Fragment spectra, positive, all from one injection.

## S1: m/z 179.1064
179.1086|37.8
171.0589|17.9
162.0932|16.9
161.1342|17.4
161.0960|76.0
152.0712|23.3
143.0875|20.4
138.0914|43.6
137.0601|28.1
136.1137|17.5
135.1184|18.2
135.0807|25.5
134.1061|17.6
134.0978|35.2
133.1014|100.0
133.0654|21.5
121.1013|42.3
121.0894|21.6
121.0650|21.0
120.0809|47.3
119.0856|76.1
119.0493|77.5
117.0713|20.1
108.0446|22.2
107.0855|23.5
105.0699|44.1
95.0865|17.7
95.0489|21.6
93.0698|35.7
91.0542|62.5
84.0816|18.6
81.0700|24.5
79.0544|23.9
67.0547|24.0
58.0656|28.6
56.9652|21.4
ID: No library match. No confident formula. Losses from the precursor: H2O to 161.0960, C3H6 to 137.0601, CH2O2 to 133.1014, C2H4O2 to 119.0856. By mass alone: 133.1014 C10H13+, 120.0809 C8H10N+, 119.0856 C9H11+, 107.0855 C8H11+, 105.0699 C8H9+, 95.0865 C7H11+, 93.0698 C7H9+, 91.0542 C7H7+, 84.0816 C5H10N+, 81.0700 C6H9+, 79.0544 C6H7+, 67.0547 C5H7+, 58.0656 C3H8N+. Commonly read as 120.0809 (phenylalanine immonium), 91.0542 (benzyl or tropylium), 84.0816 (lysine or pipecolate immonium), though other structures fit. Retention time: 166 s.

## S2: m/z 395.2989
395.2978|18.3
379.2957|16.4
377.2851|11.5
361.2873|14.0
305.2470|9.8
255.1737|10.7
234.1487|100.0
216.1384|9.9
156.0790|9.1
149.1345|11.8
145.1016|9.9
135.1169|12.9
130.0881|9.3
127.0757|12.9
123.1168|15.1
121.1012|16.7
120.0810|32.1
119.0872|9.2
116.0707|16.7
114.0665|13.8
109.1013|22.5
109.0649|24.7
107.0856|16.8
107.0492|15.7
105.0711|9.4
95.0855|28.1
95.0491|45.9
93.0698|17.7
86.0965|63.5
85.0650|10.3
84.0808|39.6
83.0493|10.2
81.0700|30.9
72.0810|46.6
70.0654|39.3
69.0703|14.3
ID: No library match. Candidate ion formulas, none certain: C21H39N4O3+, score 0.40. By mass alone: 145.1016 C11H13+, 135.1169 C10H15+, 123.1168 C9H15+, 120.0810 C8H10N+, 116.0707 C5H10NO2+, 109.1013 C8H13+, 107.0856 C8H11+, 105.0711 C8H9+, 95.0855 C7H11+, 93.0698 C7H9+, 86.0965 C5H12N+, 84.0808 C5H10N+, 81.0700 C6H9+, 72.0810 C4H10N+, 70.0654 C4H8N+, 69.0703 C5H9+. Commonly read as 120.0810 (phenylalanine immonium), 86.0965 (leucine or isoleucine immonium), 84.0808 (lysine or pipecolate immonium), though other structures fit. Retention time: 166 s.

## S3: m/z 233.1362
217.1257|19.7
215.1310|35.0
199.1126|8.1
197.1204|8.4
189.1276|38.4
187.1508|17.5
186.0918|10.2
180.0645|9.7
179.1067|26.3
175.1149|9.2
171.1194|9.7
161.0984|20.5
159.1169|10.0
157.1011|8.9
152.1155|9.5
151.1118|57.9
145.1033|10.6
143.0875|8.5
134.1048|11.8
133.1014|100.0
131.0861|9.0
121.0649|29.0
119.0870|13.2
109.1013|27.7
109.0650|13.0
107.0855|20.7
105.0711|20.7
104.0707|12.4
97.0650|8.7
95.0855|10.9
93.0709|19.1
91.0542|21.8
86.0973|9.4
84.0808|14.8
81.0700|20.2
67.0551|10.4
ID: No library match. No confident formula. By mass alone: 159.1169 C12H15+, 157.1011 C12H13+, 133.1014 C10H13+, 131.0861 C10H11+, 109.1013 C8H13+, 107.0855 C8H11+, 105.0711 C8H9+, 95.0855 C7H11+, 93.0709 C7H9+, 91.0542 C7H7+, 86.0973 C5H12N+, 84.0808 C5H10N+, 81.0700 C6H9+, 67.0551 C5H7+. Commonly read as 91.0542 (benzyl or tropylium), though other structures fit. Retention time: 167 s.

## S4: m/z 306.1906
289.1809|17.0
289.0349|14.4
288.0317|56.8
253.1473|51.4
242.0267|24.8
236.1366|13.6
235.1327|79.7 C14H19O3+ loss of H9NO3
218.1260|15.6
217.1223|80.4 C14H17O2+ loss of H11NO4
211.1362|32.6
207.1378|13.4 C13H19O2+ loss of CH9NO4
202.0503|17.3
199.1121|23.6
193.1226|29.8 C12H17O2+
189.1276|18.5 C13H17O+
181.1055|26.8
180.1020|100.0
175.1143|18.9
147.1170|28.1 C11H15+
139.0757|17.5 C8H11O2+
133.1031|14.1
121.0649|64.8 C8H9O+
120.0809|20.3
119.0857|14.9 C9H11+
109.1012|13.3 C8H13+
109.0650|19.9 C7H9O+
107.0856|19.2 C8H11+
105.0698|14.7 C8H9+
97.0648|16.4 C6H9O+
95.0865|31.2 C7H11+
95.0492|13.0 C6H7O+
93.0699|18.8 C7H9+
84.0809|15.8
83.0856|12.8 C6H11+
81.0700|27.0 C6H9+
72.0811|12.7
ID: Composition C14H28NO6+; not identified further. A better scan would help confirm this. (p = 0.97). Retention time: 168 s.

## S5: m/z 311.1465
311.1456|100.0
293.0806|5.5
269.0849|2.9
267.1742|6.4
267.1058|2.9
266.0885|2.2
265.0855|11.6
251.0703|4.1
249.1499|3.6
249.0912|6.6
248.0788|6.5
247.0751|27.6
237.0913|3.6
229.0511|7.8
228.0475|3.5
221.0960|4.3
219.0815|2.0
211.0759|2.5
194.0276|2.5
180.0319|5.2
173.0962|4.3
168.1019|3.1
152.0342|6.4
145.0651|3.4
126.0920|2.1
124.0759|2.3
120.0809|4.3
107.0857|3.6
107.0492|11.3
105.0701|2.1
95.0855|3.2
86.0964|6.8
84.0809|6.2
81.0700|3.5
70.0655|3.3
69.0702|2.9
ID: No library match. No confident formula. By mass alone: 120.0809 C8H10N+, 107.0857 C8H11+, 105.0701 C8H9+, 95.0855 C7H11+, 86.0964 C5H12N+, 84.0809 C5H10N+, 81.0700 C6H9+, 70.0655 C4H8N+, 69.0702 C5H9+. Commonly read as 120.0809 (phenylalanine immonium), 86.0964 (leucine or isoleucine immonium), 84.0809 (lysine or pipecolate immonium), though other structures fit. Retention time: 169 s.

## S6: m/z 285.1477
267.1373|7.6 C18H19O2+ loss of H2O
262.0442|6.1
261.0413|4.7
245.0697|4.1
240.1074|3.3
239.1060|19.1 C16H15O2+ loss of C2H6O
191.1066|12.2 C12H15O2+ loss of C6H6O
177.0915|5.0 C11H13O2+
174.0998|3.4
173.0962|30.7 C12H13O+
159.0802|3.3
154.0865|3.5
147.0805|26.1 C10H11O+
145.1016|3.7
145.0649|6.7 C10H9O+
135.0807|3.3
134.0683|10.7
133.1015|3.3
133.0649|100.0 C9H9O+
131.0856|3.5
130.0655|3.2
123.0801|3.2
121.0649|11.7 C8H9O+
119.0857|3.9
109.1010|3.3
107.0858|3.4
107.0491|11.9 C7H7O+
105.0699|5.3 C8H9+
95.0855|4.8 C7H11+
93.0698|5.3 C7H9+
86.0965|8.1
84.0808|7.9
81.0699|5.4 C6H9+
72.0811|4.7
70.0653|3.7
69.0701|3.5
ID: C18H21O3+; most likely C18H20O3 as [M+H]+. No structure assigned. (p = 0.83). Retention time: 169 s.
Candidates, with the chance of each: CC1c2cc(CCCO)ccc2OC1c1ccc(O)cc1 as [M+H]+, p=7%; Enterodiol, OCC(Cc1cccc(O)c1)C(CO)Cc1cccc(O)c1 as [M+H-H2O]+, p=5%; other, p=88%

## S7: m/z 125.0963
125.0963|52.7 precursor
120.9810|16.2
110.0237|8.3
109.0649|2.2
109.0399|2.3
109.0285|2.9
108.0890|2.2
108.0444|7.7
107.0855|11.6 C8H11+ loss of H2O
102.9703|26.9
99.0442|2.3
98.1044|3.4
98.0602|2.7
97.1012|35.3 C7H13+ loss of CO
96.0444|4.4
91.0542|2.7
84.9597|100.0
84.0445|11.9
83.0856|12.3 C6H11+ loss of C2H2O
83.0492|8.0 C5H7O+ loss of C3H6
82.0733|2.1
81.0700|29.6 C6H9+ loss of C2H4O
81.0336|4.8 C5H5O+ loss of C3H8
80.0496|9.4
79.0544|19.5 C6H7+ loss of C2H6O
71.0493|3.1
69.0702|23.0 C5H9+ loss of C3H4O
69.0338|5.7 C4H5O+ loss of C4H8
67.0545|13.3 C5H7+ loss of C3H6O
57.0339|3.9
56.9653|12.0
56.0581|5.0
55.0547|89.9 C4H7+ loss of C4H6O
55.0183|14.2 C3H3O+ loss of C5H10
ID: C8H13O+; most likely C8H12O as [M+H]+. No structure assigned. (p = 0.74). Retention time: 170 s.

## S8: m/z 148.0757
148.0758|100.0 precursor
133.0322|3.2
131.0511|3.1
130.0864|9.3
130.0652|7.3 C9H8N+ loss of H2O
130.0502|6.7
126.9733|1.5
123.9650|0.7
122.0977|1.9
122.0195|2.9
121.9672|0.8
121.1027|1.8
121.0649|21.1 C8H9O+ loss of HCN
121.0294|1.8
120.0820|2.3 C8H10N+ loss of CO
119.0869|1.9
117.0584|0.8
107.0857|3.0
107.0491|4.9 C7H7O+ loss of C2H3N
106.0652|19.6 C7H8N+ loss of C2H2O
105.0699|2.9 C8H9+ loss of HNCO
104.0528|4.2
103.0552|3.1 C8H7+ loss of CH3NO
102.0550|9.7
95.0498|0.8
93.0699|6.2 C7H9+ loss of C2HNO
91.0541|2.8 C7H7+ loss of C2H3NO
85.0850|2.1
85.0292|0.8
84.0808|20.6
84.0445|24.6 C4H6NO+ loss of C5H4
80.0499|0.8
79.0551|1.7 C6H7+ loss of C3H3NO
56.9652|3.8
56.0500|4.1 C3H6N+ loss of C6H4O
55.0187|1.7 C3H3O+ loss of C6H7N
ID: C9H10NO+; most likely C9H9NO as [M+H]+. No structure assigned. (p = 0.73). Retention time: 170 s.

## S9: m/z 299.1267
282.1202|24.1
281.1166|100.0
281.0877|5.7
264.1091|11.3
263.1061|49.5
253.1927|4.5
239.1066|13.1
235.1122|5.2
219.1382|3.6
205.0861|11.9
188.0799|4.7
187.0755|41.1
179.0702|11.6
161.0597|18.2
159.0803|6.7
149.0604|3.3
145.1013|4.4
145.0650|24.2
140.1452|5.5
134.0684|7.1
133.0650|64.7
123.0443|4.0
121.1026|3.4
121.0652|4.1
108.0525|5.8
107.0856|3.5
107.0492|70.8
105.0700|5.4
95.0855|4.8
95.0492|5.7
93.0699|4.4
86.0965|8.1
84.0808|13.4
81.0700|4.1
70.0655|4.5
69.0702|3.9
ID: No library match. Candidate ion formulas, none certain: C13H20ClN4O2+, score 0.10. Losses from the precursor: H2O to 281.1166, 2 H2O to 263.1061, C2H4O2 to 239.1066. By mass alone: 105.0700 C8H9+, 86.0965 C5H12N+, 84.0808 C5H10N+. Retention time: 171 s.

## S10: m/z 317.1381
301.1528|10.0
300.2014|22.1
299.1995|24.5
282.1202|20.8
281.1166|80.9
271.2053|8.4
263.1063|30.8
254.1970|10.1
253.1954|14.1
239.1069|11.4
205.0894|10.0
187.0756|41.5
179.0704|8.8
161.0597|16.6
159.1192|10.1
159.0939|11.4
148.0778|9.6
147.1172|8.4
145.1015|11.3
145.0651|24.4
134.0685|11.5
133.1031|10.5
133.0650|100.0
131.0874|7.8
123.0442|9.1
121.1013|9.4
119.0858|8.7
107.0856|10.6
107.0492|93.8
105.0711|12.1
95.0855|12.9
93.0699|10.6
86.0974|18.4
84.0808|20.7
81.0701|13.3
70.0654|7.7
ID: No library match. No confident formula. Losses from the precursor: 2 H2O to 281.1166, 3 H2O to 263.1063. By mass alone: 147.1172 C11H15+, 145.1015 C11H13+, 119.0858 C9H11+, 107.0856 C8H11+, 105.0711 C8H9+, 95.0855 C7H11+, 93.0699 C7H9+, 86.0974 C5H12N+, 84.0808 C5H10N+, 81.0701 C6H9+, 70.0654 C4H8N+. Commonly read as 86.0974 (leucine or isoleucine immonium), 84.0808 (lysine or pipecolate immonium), though other structures fit. Retention time: 171 s.

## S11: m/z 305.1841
289.1842|3.1
288.0322|11.5
253.1426|4.4
242.0265|3.9
202.0500|3.3
181.1055|14.3
180.1020|100.0 C10H14NO2+
166.0864|5.6 C9H12NO2+
164.0705|4.6 C9H10NO2+
159.1166|2.6
147.1170|3.0
145.1012|3.2
138.0917|5.6 C8H12NO+
133.1011|3.5
126.0913|6.0 C7H12NO+
124.0772|2.9
121.1014|3.8
121.0649|4.6 C8H9O+
120.0809|7.6 C8H10N+
119.0856|2.9
109.1015|3.5
109.0649|3.2
107.0856|3.6
105.0698|3.6
97.0649|2.6
95.0855|6.0 C7H11+
95.0492|4.0
93.0699|4.2 C7H9+
86.0964|4.3 C5H12N+
84.0809|6.2 C5H10N+
83.0855|5.9 C6H11+
81.0700|7.5 C6H9+
72.0810|4.0 C4H10N+
69.0702|3.8
67.0545|3.2
55.0546|3.4
ID: Best ion formula, uncertain: C17H25N2O3+. A better scan would help confirm this. (p = 0.83). Retention time: 172 s.

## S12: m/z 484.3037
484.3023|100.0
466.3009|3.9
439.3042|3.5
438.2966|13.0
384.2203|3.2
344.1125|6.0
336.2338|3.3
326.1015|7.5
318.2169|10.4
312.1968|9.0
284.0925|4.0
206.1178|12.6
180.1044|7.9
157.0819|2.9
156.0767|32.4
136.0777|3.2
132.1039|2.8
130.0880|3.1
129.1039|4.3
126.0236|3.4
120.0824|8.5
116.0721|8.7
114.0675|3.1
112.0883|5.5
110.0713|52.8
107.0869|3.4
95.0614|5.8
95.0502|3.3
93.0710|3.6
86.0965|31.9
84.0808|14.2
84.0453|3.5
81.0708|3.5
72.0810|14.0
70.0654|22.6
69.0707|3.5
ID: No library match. No confident formula. Losses from the precursor: CH2O2 to 438.2966. By mass alone: 107.0869 C8H11+, 95.0614 C5H7N2+, 95.0502 C6H7O+, 93.0710 C7H9+, 86.0965 C5H12N+, 84.0808 C5H10N+, 84.0453 C4H6NO+, 81.0708 C6H9+, 72.0810 C4H10N+, 70.0654 C4H8N+, 69.0707 C5H9+. Commonly read as 86.0965 (leucine or isoleucine immonium), 84.0808 (lysine or pipecolate immonium), 70.0654 (proline immonium), though other structures fit. Retention time: 172 s.

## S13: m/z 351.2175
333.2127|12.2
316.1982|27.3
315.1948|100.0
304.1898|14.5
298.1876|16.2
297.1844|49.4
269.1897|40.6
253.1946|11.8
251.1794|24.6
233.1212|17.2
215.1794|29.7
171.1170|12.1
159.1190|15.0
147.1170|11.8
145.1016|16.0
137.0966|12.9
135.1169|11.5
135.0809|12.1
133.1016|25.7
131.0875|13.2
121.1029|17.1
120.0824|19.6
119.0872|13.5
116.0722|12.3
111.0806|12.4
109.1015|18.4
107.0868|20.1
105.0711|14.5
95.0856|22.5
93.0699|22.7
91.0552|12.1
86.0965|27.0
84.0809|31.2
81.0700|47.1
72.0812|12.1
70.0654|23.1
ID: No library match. No confident formula. Losses from the precursor: 2 H2O to 315.1948, 3 H2O to 297.1844. By mass alone: 171.1170 C13H15+, 147.1170 C11H15+, 145.1016 C11H13+, 135.1169 C10H15+, 133.1016 C10H13+, 109.1015 C8H13+, 107.0868 C8H11+, 105.0711 C8H9+, 95.0856 C7H11+, 93.0699 C7H9+, 91.0552 C7H7+, 86.0965 C5H12N+, 84.0809 C5H10N+, 81.0700 C6H9+, 72.0812 C4H10N+, 70.0654 C4H8N+. Commonly read as 86.0965 (leucine or isoleucine immonium), 84.0809 (lysine or pipecolate immonium), 70.0654 (proline immonium), though other structures fit. Retention time: 173 s.

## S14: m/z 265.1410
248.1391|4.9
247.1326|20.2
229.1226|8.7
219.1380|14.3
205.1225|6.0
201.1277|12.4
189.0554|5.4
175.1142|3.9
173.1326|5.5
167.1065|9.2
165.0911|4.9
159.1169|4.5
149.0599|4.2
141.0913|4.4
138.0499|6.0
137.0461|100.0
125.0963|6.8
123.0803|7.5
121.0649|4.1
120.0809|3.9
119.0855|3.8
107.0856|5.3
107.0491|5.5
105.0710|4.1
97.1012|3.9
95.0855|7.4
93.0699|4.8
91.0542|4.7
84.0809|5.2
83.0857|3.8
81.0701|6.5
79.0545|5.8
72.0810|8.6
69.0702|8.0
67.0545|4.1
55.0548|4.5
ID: Composition C15H21O4+; not identified further. Much of the strong signal is not assigned to this ion. Retention time: 174 s.

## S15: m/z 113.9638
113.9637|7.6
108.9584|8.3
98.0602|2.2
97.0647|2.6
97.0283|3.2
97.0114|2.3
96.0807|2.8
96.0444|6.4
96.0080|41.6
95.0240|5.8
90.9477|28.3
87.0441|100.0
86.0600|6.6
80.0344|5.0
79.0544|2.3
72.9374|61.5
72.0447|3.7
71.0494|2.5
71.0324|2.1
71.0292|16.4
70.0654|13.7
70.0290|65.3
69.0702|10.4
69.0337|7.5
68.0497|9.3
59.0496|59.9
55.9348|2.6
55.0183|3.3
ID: Reads as iron adduct ion (FeC2H4NO+). (p = 0.97). Retention time: 174 s.

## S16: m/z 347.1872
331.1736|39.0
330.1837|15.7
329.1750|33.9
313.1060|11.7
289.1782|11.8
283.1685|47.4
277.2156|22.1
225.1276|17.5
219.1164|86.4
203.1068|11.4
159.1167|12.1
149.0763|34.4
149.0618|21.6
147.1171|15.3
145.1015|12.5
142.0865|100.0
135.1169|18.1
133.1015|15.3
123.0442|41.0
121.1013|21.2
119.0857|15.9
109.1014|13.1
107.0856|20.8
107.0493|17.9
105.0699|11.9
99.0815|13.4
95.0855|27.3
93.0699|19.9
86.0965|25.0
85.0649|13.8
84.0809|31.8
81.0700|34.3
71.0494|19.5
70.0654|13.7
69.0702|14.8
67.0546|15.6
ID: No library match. No confident formula. By mass alone: 159.1167 C12H15+, 147.1171 C11H15+, 145.1015 C11H13+, 135.1169 C10H15+, 133.1015 C10H13+, 119.0857 C9H11+, 109.1014 C8H13+, 107.0856 C8H11+, 105.0699 C8H9+, 99.0815 C6H11O+, 95.0855 C7H11+, 93.0699 C7H9+, 86.0965 C5H12N+, 84.0809 C5H10N+, 81.0700 C6H9+, 70.0654 C4H8N+, 69.0702 C5H9+, 67.0546 C5H7+. Commonly read as 86.0965 (leucine or isoleucine immonium), 84.0809 (lysine or pipecolate immonium), though other structures fit. Retention time: 174 s.

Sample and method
Source: Mus musculus
Mass spectrometer: Q-Exactive
Preparation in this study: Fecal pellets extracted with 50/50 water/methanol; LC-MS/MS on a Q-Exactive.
This injection: setting: In chamber; extract: 50/50 water/methanol; treatment: intermittent hypoxia (IHH); cage: 9; genotype: LDLR knockout; medium: high-fat diet; material: feces; time: collection 1; latitude and longitude as deposited: 32.84 N, 117.26 W; dose: 4 weeks
Dataset: Mouse Fecal Metabolites
Keywords: Mouse, Fecal, Feces
